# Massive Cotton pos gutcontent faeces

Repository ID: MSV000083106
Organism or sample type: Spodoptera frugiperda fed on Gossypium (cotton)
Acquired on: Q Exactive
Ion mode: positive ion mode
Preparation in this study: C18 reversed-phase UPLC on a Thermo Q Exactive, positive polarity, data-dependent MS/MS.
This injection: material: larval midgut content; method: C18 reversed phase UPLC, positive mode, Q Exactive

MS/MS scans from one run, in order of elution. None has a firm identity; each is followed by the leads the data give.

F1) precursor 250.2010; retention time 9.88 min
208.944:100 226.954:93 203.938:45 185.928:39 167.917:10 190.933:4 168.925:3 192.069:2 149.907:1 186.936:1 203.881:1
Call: Reads as inorganic or metal-containing ion.

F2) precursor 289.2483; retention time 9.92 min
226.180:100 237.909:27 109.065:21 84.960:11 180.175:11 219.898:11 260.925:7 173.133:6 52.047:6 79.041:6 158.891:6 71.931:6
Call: Ranked ion formulas (unconfirmed): C15H33N2O3+ (40% of fragment height).

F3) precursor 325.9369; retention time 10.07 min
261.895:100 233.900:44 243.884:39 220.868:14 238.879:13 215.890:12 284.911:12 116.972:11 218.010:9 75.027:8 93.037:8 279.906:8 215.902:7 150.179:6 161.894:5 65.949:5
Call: Reads as inorganic or metal-containing ion.

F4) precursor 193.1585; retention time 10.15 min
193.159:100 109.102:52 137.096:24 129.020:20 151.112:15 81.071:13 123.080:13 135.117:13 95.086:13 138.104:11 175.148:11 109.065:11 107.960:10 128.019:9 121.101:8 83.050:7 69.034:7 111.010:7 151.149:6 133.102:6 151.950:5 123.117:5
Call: Ion C13H21O+, likely [M+H]+ of C13H20O; structure open.
Fragment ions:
- 193.159 C13H21O+ precursor
- 175.148 C13H19+
- 151.149 C11H19+
- 151.112 C10H15O+
- 137.096 C9H13O+
- 135.117 C10H15+
- 133.102 C10H13+
- 123.117 C9H15+
- 123.080 C8H11O+
- 121.101 C9H13+
- 109.102 C8H13+
- 109.065 C7H9O+
- 95.086 C7H11+
- 83.050 C5H7O+
- 81.071 C6H9+
- 69.034 C4H5O+

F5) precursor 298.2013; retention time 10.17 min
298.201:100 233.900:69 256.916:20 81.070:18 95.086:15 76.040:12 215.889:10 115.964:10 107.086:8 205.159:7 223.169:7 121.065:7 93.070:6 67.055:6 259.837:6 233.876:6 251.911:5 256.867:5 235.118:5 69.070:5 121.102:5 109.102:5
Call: Ion formula probably C16H28NO4+.

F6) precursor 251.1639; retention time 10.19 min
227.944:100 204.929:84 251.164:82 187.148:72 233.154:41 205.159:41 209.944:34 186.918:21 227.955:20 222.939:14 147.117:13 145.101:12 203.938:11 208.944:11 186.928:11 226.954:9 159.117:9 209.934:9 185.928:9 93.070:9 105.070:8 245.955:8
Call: Ion C15H23O3+, likely [M+H]+ of C15H22O3; structure open. Some main peaks are unassigned, so the spectrum may be mixed.

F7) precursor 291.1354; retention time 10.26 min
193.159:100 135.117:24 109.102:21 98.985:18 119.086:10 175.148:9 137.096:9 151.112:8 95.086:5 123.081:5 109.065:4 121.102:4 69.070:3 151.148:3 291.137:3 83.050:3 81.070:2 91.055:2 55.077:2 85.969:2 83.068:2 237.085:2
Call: Ion formula probably C13H24O5P+.
Fragment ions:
- 291.137 C13H24O5P+ precursor
- 193.159 C13H21O+
- 151.112 C10H15O+
- 137.096 C9H13O+
- 135.117 C10H15+
- 123.081 C8H11O+
- 119.086 C9H11+
- 109.102 C8H13+
- 98.985 H4O4P+
- 95.086 C7H11+

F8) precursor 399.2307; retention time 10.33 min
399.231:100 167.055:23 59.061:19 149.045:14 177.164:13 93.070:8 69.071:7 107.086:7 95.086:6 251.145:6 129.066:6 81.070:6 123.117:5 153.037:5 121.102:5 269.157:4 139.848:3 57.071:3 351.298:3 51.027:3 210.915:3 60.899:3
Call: Low-mass fragments fit 149.045 C5H9O5+, 129.066 C5H9N2O2+, 123.117 C9H15+, 121.102 C9H13+, 107.086 C8H11+, 95.086 C7H11+, 93.070 C7H9+, 81.070 C6H9+, 69.071 C5H9+, 59.061 C2H7N2+, 57.071 C4H9+.

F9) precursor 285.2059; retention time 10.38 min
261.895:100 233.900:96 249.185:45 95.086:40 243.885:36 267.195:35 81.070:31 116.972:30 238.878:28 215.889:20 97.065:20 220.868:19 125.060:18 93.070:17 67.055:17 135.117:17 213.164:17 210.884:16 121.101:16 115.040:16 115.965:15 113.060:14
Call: Ion formula C16H29O4+; adduct and structure open. Some main peaks are unassigned, so the spectrum may be mixed.

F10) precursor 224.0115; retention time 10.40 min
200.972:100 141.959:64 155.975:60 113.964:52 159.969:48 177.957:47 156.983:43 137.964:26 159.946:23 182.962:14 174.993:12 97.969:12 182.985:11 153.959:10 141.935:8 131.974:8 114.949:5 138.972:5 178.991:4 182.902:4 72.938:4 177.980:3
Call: Reads as inorganic or metal-containing ion.

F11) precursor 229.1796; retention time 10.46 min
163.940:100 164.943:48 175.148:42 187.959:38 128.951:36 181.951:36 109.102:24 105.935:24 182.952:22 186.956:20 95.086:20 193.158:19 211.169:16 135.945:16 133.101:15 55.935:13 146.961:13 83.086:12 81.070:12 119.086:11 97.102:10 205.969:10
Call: Ion formula probably C13H25O3+. Some main peaks are unassigned, so the spectrum may be mixed.

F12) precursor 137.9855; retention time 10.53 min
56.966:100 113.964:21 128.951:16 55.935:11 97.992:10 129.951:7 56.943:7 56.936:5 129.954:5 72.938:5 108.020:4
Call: Reads as inorganic or metal-containing ion.

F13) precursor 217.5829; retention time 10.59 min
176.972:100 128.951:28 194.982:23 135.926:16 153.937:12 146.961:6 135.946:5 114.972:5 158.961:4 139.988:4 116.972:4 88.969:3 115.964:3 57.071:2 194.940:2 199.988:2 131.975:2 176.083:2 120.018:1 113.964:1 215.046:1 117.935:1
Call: Reads as inorganic or metal-containing ion.

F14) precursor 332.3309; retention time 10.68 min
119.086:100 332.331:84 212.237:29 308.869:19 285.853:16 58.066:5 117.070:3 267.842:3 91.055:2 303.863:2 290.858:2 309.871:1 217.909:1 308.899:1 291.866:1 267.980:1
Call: Tentatively dodecyl-[(4-ethylphenyl)methyl]-dimethylazanium, CCCCCCCCCCCC[N+](C)(C)Cc1ccc(CC)cc1 or a related isomer (C23H42N, [M]+). Class: Benzene and substituted derivatives.
Fragment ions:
- 332.331 C23H42N+ precursor
- 212.237 C14H30N+
- 119.086 C9H11+
- 58.066 C3H8N+
Chance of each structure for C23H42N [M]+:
- 0.36 dodecyl-[(4-ethylphenyl)methyl]-dimethylazanium, CCCCCCCCCCCC[N+](C)(C)Cc1ccc(CC)cc1
- 0.64 none of these

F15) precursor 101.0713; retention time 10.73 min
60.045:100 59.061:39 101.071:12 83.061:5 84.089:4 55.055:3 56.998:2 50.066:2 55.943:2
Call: Ion formula probably C4H9N2O+.
Fragment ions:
- 101.071 C4H9N2O+ precursor
- 83.061 C4H7N2+
- 60.045 C2H6NO+
- 59.061 C2H7N2+

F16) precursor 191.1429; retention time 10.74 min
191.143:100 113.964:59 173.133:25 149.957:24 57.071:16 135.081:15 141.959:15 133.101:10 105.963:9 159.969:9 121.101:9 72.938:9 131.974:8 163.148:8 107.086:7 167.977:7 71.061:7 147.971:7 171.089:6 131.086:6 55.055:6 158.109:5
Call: Ion formula probably C13H19O+.

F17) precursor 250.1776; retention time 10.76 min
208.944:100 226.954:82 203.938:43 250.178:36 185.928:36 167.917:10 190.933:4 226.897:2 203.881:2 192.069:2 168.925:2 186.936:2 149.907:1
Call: Reads as inorganic or metal-containing ion.

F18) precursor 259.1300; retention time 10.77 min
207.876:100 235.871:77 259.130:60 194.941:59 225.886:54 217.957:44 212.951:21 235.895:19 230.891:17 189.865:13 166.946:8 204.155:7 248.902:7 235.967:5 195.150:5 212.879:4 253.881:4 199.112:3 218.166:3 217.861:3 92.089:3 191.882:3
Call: Ion formula C14H20NaO3+; adduct and structure open. This ion alone may not settle the call. Some main peaks are unassigned, so the spectrum may be mixed.

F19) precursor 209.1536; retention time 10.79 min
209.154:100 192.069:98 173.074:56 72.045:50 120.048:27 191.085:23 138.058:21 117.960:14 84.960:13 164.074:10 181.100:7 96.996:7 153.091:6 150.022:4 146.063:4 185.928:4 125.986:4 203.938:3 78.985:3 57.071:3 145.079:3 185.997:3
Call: Ion formula probably C13H21O2+. The call may need more than this one scan. Some main peaks are unassigned, so the spectrum may be mixed.

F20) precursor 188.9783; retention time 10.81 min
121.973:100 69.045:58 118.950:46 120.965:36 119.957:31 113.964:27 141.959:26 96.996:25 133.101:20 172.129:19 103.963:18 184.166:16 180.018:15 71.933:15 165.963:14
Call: Reads as inorganic or metal-containing ion.

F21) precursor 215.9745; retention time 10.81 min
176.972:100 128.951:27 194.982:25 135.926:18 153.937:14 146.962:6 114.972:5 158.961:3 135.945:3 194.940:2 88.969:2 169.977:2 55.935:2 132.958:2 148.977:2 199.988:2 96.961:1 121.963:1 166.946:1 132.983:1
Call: Reads as inorganic or metal-containing ion.

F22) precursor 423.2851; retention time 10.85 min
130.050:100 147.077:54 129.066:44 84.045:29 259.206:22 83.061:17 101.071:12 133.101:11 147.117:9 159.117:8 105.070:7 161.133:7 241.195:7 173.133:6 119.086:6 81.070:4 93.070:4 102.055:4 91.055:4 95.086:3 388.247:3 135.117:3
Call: Ion C23H39N2O5+, likely [M+H]+ of C23H38N2O5; structure open.
Fragment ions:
- 259.206 C18H27O+
- 241.195 C18H25+
- 173.133 C13H17+
- 161.133 C12H17+
- 159.117 C12H15+
- 147.117 C11H15+
- 147.077 C5H11N2O3+
- 133.101 C10H13+
- 130.050 C5H8NO3+
- 129.066 C5H9N2O2+
- 119.086 C9H11+
- 105.070 C8H9+
- 102.055 C4H8NO2+
- 101.071 C4H9N2O+
- 93.070 C7H9+
- 84.045 C4H6NO+
- 83.061 C4H7N2+
- 81.070 C6H9+
